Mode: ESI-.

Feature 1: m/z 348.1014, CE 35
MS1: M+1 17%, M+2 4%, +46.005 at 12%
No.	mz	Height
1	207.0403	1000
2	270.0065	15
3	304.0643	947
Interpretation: Tentatively Ampicillin, CC1(C)SC2C(NC(=O)C(N)c3ccccc3)C(=O)N2C1C(=O)O or a related isomer (C16H19N3O4S, [M-H]-). A better scan would help confirm this. (p = 0.68). RT 31.9 min.
Ranked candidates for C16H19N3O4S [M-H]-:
Ampicillin, CC1(C)SC2C(NC(=O)C(N)c3ccccc3)C(=O)N2C1C(=O)O 0.68
Penicillin T, CC1(C)SC2C(NC(=O)Cc3ccc(N)cc3)C(=O)N2C1C(=O)O 0.03
not listed 0.29
Assigned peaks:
304.0643 C15H14NO4S- loss of CH4N2
207.0403 C9H7N2O4-

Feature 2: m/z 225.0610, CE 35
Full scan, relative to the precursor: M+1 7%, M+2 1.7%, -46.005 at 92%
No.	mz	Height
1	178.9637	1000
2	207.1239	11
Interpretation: Best ion formula, uncertain: C7H13O8-. A better scan would help confirm this. Much of the strong signal is not assigned to this ion. RT 33.2 min.

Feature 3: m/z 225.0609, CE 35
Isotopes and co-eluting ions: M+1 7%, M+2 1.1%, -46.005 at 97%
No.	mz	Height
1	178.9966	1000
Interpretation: Best ion formula, uncertain: C7H13O8-. Another ion of the same compound would help confirm this. Much of the strong signal is not assigned to this ion. RT 33.4 min.

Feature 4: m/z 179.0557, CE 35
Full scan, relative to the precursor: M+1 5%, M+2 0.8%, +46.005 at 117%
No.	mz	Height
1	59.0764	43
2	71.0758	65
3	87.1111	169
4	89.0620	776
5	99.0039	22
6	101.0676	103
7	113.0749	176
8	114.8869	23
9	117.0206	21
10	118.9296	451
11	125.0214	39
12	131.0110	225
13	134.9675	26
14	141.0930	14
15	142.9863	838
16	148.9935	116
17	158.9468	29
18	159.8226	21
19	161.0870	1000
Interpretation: Best ion formula, uncertain: C6H11O6-. A better scan would help confirm this. Much of the strong signal is not assigned to this ion. RT 31.2 min.

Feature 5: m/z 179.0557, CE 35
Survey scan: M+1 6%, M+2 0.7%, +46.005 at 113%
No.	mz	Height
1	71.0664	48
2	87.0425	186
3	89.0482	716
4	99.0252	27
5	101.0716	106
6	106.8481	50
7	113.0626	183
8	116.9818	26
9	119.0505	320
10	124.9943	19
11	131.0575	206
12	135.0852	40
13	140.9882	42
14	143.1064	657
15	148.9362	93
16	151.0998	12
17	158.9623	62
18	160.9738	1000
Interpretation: Best ion formula, uncertain: C6H11O6-. A better scan would help confirm this. Much of the strong signal is not assigned to this ion. RT 31.1 min.

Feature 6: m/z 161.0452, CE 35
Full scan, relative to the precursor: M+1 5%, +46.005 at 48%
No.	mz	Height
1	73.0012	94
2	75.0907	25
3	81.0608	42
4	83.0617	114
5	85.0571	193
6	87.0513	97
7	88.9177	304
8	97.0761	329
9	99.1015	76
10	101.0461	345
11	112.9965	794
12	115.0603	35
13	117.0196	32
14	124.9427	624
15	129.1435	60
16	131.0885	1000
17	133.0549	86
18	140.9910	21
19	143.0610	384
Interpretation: Best ion formula, uncertain: C6H9O5-. Another ion of the same compound would help confirm this. Much of the strong signal is not assigned to this ion. RT 31.2 min.

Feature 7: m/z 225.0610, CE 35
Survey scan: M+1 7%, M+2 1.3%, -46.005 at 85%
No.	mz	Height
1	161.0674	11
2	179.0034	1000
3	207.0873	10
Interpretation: Best ion formula, uncertain: C7H13O8-. Another ion of the same compound would help confirm this. Much of the strong signal is not assigned to this ion. RT 31.2 min.

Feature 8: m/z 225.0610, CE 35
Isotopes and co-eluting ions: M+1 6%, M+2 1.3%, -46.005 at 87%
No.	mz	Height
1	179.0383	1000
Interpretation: Best ion formula, uncertain: C7H13O8-. Another ion of the same compound would help confirm this. Much of the strong signal is not assigned to this ion. RT 33.3 min.

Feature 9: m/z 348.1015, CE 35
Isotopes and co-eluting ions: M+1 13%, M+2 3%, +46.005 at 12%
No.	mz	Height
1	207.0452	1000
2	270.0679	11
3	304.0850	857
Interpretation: Tentatively Ampicillin, CC1(C)SC2C(NC(=O)C(N)c3ccccc3)C(=O)N2C1C(=O)O or a related isomer (C16H19N3O4S, [M-H]-). A better scan would help confirm this. (p = 0.56). RT 32.9 min.
Ranked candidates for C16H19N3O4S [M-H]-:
Ampicillin, CC1(C)SC2C(NC(=O)C(N)c3ccccc3)C(=O)N2C1C(=O)O 0.56
CC1(C)SC2CN(NC(=O)Cc3ccccc3)C(=O)N2C1C(=O)O 0.06
Penicillin T, CC1(C)SC2C(NC(=O)Cc3ccc(N)cc3)C(=O)N2C1C(=O)O 0.06
cephradine, CC1=C(C(=O)O)N2C(=O)C(NC(=O)C(N)C3=CCC=CC3)C2SC1 0.04
not listed 0.28

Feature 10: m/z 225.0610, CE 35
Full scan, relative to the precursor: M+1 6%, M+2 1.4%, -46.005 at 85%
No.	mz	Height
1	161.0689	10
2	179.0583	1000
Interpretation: Best ion formula, uncertain: C7H13O8-. A better scan would help confirm this. RT 33.8 min.

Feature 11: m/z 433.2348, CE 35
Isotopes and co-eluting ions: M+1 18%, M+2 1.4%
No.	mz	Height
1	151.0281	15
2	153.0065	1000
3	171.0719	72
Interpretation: Best ion formula, uncertain: C21H38O7P-. A better scan would help confirm this. Much of the strong signal is not assigned to this ion. RT 32.9 min.

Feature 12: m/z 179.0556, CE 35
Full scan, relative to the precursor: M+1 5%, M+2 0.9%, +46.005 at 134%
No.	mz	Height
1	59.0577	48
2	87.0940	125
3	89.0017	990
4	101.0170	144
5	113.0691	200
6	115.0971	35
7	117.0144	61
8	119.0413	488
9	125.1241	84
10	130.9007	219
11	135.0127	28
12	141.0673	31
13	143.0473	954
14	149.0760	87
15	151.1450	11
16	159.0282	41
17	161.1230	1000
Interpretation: Best ion formula, uncertain: C6H11O6-. Another ion of the same compound would help confirm this. Much of the strong signal is not assigned to this ion. RT 33.8 min.

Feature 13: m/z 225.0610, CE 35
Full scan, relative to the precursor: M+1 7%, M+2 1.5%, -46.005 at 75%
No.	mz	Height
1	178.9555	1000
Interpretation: Best ion formula, uncertain: C7H13O8-. A better scan would help confirm this. Much of the strong signal is not assigned to this ion. RT 33.1 min.

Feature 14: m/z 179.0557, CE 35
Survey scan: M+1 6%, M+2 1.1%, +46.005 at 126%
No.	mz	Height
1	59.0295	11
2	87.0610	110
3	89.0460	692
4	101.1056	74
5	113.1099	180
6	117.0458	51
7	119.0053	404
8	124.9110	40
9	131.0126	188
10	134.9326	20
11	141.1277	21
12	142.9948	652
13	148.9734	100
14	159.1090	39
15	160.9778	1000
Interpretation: Best ion formula, uncertain: C6H11O6-. A better scan would help confirm this. Much of the strong signal is not assigned to this ion. RT 31.0 min.

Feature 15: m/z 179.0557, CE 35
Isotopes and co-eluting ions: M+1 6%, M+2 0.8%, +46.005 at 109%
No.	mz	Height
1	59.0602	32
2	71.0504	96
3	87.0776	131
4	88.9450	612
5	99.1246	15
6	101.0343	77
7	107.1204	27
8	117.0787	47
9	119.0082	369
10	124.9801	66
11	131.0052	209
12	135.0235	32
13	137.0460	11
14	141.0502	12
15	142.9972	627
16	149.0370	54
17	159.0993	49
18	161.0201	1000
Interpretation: Best ion formula, uncertain: C6H11O6-. Another ion of the same compound would help confirm this. Much of the strong signal is not assigned to this ion. RT 33.7 min.

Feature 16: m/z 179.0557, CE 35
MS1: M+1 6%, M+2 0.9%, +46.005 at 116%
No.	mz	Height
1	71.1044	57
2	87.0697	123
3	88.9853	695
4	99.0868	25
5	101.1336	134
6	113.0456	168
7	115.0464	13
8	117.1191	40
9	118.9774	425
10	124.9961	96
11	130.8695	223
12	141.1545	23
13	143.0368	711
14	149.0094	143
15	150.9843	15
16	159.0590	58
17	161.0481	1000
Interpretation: Best ion formula, uncertain: C6H11O6-. A better scan would help confirm this. RT 33.2 min.

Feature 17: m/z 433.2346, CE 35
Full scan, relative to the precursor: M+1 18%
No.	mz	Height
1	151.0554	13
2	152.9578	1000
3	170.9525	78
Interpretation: Best ion formula, uncertain: C21H38O7P-. A better scan would help confirm this. Much of the strong signal is not assigned to this ion. RT 33.4 min.

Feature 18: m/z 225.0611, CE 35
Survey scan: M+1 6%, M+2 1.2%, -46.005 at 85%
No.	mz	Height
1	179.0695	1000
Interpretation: Best ion formula, uncertain: C7H13O8-. Another ion of the same compound would help confirm this. Much of the strong signal is not assigned to this ion. RT 31.2 min.

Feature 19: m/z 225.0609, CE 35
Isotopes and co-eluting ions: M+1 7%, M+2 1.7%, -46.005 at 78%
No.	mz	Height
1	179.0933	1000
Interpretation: Best ion formula, uncertain: C7H13O8-. Another ion of the same compound would help confirm this. Much of the strong signal is not assigned to this ion. RT 33.3 min.

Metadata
Listed for the study as a whole: Jatropha curcas, blank sample
Acquired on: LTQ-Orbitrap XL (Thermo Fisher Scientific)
Sample metadata: tissue: fruit; organism: Jatropha curcas; dev stage: stage 3; isolate: KDRI2022_SE15_JC0003
Study: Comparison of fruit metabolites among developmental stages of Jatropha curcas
